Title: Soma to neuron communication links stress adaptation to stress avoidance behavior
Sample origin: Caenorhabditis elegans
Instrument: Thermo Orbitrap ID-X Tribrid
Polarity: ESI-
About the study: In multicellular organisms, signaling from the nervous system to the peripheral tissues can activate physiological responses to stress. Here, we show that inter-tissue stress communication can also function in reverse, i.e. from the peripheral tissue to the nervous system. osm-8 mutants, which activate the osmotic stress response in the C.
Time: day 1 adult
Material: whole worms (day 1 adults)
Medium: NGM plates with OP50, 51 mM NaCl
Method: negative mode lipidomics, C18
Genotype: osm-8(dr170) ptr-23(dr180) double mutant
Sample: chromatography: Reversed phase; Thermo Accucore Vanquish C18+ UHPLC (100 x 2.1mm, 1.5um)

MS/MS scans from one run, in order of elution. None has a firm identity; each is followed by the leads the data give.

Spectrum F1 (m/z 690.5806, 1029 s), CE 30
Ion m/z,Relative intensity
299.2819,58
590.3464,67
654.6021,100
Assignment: Ion formula C40H81ClNO5-; adduct and structure open. This scan alone may not settle the call.

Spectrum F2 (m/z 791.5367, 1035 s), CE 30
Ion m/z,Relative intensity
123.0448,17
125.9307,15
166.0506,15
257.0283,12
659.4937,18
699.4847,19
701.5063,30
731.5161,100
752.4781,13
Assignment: Neutral losses: C2H4O2 to 731.5161, C5H8O4 to 659.4937.

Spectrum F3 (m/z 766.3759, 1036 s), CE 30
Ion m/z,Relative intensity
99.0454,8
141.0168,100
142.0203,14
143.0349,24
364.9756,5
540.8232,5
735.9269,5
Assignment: No confident match or formula. The spectrum may be mixed.

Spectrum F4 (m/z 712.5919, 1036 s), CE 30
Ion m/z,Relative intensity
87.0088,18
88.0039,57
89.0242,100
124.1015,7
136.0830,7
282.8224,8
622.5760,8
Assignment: Unassigned. The spectrum may be mixed.

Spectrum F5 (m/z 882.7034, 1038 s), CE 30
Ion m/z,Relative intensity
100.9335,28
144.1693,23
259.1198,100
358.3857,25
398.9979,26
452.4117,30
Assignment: Ion formula probably C51H96NO10-.

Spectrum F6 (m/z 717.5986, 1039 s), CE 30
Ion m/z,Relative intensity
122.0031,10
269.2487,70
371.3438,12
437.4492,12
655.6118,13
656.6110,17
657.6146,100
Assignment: Formula candidates: C40H81N2O8-, score 0.57. If right, neutral C38H78N2O6, [M+CH3COO]-. Assuming C40H81N2O8-: main product ions: 371.3438 C25H43N2-, 269.2487 C17H33O2-.

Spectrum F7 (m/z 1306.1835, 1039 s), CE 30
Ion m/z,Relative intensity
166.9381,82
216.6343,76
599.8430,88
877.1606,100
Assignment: Ion formula C80H157N2O10-; adduct and structure open. This ion alone may not settle the call. Some main peaks are unassigned, so the spectrum may be mixed.

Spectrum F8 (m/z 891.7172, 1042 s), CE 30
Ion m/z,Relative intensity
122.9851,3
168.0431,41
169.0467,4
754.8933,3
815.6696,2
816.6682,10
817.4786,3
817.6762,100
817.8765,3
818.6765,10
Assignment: Ion formula C49H100N2O9P-; adduct and structure open.

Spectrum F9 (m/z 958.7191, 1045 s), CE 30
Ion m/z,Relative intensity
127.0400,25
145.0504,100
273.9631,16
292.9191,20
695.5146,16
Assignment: Not annotated.

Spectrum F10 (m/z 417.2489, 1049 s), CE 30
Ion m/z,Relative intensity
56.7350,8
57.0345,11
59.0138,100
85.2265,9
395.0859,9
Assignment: Ion formula probably C21H37O8-. Confidence 0.90. The spectrum may be mixed.
Peaks:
- 57.0345 C3H5O-
- 59.0138 C2H3O2-

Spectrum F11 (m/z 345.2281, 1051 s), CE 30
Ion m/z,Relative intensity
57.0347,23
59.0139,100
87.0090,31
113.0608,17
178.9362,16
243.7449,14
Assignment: Ion formula probably C18H33O6-. Confidence 0.85. The spectrum may be mixed.
Peaks:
- 57.0347 C3H5O-
- 59.0139 C2H3O2-
- 87.0090 C3H3O3-
- 113.0608 C6H9O2-

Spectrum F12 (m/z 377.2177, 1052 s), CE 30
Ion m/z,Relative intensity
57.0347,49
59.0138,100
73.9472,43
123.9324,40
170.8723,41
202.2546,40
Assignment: Ion formula probably C18H33O8-. Some main peaks are unassigned, so the spectrum may be mixed. The spectrum may be mixed.

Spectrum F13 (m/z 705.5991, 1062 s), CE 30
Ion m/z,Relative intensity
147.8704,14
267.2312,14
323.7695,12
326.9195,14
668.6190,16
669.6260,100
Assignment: Probably Cer 41:0;O4, C41H83NO5, as [M+Cl]-. What was isolated is the M+1 isotope of that ion. Confidence 0.89.

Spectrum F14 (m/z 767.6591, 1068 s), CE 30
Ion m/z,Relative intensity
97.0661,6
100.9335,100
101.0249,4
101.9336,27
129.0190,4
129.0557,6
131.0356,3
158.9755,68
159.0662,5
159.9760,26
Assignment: Unknown. The spectrum may be mixed.

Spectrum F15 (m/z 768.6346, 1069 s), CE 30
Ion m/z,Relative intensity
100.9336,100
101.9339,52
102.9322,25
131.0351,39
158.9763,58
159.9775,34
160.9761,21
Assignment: Ion formula probably C45H86NO8-. This ion alone may not settle the call. Some main peaks are unassigned, so the spectrum may be mixed. The spectrum may be mixed.
